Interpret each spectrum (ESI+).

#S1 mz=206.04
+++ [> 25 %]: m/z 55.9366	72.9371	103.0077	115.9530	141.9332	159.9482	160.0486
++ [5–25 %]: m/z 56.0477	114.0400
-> Reads as inorganic or metal-containing ion. Estimated probability 0.80. tR 1.3 min.

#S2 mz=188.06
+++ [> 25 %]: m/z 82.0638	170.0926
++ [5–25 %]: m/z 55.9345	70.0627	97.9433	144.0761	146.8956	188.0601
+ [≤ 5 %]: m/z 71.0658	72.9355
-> Reads as inorganic or metal-containing ion. This scan alone may not settle the call. Estimated probability 0.78. The spectrum may be mixed. tR 1.3 min.

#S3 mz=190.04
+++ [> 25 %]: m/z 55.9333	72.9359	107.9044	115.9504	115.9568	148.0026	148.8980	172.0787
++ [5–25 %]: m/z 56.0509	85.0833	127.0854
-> Reads as inorganic or metal-containing ion. This scan alone may not settle the call. Estimated probability 0.78. tR 1.3 min.

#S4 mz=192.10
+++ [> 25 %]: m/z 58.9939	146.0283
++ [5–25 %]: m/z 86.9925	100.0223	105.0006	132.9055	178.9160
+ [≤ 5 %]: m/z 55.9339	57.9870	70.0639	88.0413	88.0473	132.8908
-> Reads as inorganic or metal-containing ion. This scan alone may not settle the call. Estimated probability 0.78. tR 1.3 min.

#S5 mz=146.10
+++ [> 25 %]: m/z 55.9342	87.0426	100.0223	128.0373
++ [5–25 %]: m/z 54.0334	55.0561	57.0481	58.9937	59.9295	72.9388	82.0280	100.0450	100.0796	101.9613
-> Reads as inorganic or metal-containing ion. This scan alone may not settle the call. Estimated probability 0.78. tR 1.3 min.

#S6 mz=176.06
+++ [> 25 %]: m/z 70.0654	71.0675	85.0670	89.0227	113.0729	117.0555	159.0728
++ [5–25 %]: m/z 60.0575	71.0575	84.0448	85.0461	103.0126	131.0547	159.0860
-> Reads as inorganic or metal-containing ion. This scan alone may not settle the call. Estimated probability 0.78. tR 1.3 min.

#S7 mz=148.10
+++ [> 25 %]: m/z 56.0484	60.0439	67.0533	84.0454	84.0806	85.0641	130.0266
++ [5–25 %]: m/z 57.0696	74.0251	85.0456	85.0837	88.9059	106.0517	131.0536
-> Reads as inorganic or metal-containing ion. This scan alone may not settle the call. Estimated probability 0.78. tR 1.3 min.

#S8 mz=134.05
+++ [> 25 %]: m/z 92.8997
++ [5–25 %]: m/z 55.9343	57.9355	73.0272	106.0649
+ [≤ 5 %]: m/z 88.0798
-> Reads as inorganic or metal-containing ion. Estimated probability 0.80. The spectrum may be mixed. tR 1.3 min.

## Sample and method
Source: Mus musculus
Instrument: ABI Sciex 5600 TripleTOF
Treatment: none (chow diet)
Genotype: wild type
Material: serum
Sample: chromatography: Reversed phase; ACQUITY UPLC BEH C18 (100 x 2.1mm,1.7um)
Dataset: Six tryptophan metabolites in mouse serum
